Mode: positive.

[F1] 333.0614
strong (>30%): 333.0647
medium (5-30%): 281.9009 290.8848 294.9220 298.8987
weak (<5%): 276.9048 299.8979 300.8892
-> Composition C12H14N4NaO4S+; not identified further. This ion alone may not settle the call. Observed at 382 s.

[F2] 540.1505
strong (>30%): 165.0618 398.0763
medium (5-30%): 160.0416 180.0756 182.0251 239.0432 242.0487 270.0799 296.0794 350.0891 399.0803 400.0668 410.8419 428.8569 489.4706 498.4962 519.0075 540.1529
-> Likely piperacillin, CCN1CCN(C(=O)NC(C(=O)NC2C(=O)N3C2SC(C)(C)C3C(=O)O)c2ccccc2)C(=O)C1=O or a close isomer (C23H27N5O7S, [M+Na]+). Class: Carboxylic acids and derivatives. (p = 0.82). Observed at 388 s.
Ranked candidates for C23H27N5O7S [M+Na]+: piperacillin, CCN1CCN(C(=O)NC(C(=O)NC2C(=O)N3C2SC(C)(C)C3C(=O)O)c2ccccc2)C(=O)C1=O, p=0.82 | none of these, p=0.18
Fragment ions: 160.0416 C6H10NO2S+ | 180.0756 C8H10N3O2+ | 400.0668 C15H15N5NaO5S+ | 540.1529 C23H27N5NaO7S+ (precursor)

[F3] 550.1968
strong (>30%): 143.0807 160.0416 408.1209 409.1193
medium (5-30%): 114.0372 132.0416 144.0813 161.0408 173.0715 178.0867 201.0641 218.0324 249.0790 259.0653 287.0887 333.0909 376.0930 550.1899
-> Tentative composition C24H32N5O8S+. Class: Carboxylic acids and derivatives. (p = 0.59). Observed at 394 s.
Ranked candidates for C24H31N5O8S [M+H]+: CCN1CCN(C(=O)NC(C(=O)NC(C(=O)O)C2NC(C(=O)OC)C(C)(C)S2)c2ccccc2)C(=O)C1=O (in silico), p=0.10 | CCN1CCN(C(=O)NC(C(=O)NC(C(=O)OC)C2NC(C(=O)O)C(C)(C)S2)c2ccccc2)C(=O)C1=O, p=0.09 | none of these, p=0.81
Fragment ions: 114.0372 C5H8NS+ | 143.0807 C6H11N2O2+ | 160.0416 C6H10NO2S+ | 161.0408 C10H9S+ | 173.0715 C10H9N2O+ | 178.0867 C10H12NO2+ | 333.0909 C16H17N2O4S+ | 550.1899 C24H32N5O8S+ (precursor)

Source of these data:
Sample origin: Homo sapiens
MS platform: maXis
Preparation in this study: Tissue pieces extracted with ethyl acetate:methanol:water (2:2:1), 1 ml/g tissue; 150 µl aliquot dried; LC-MS/MS on maXis high-resolution instrument.
Material: lung tissue
Extract: ethyl acetate:methanol:water 2:2:1
Method: LC-MS/MS, maXis
Clinical group: cystic fibrosis
Study: Cystic Fibrosis Lung Tissue
Keywords: cystic fibrosis lung tissue human
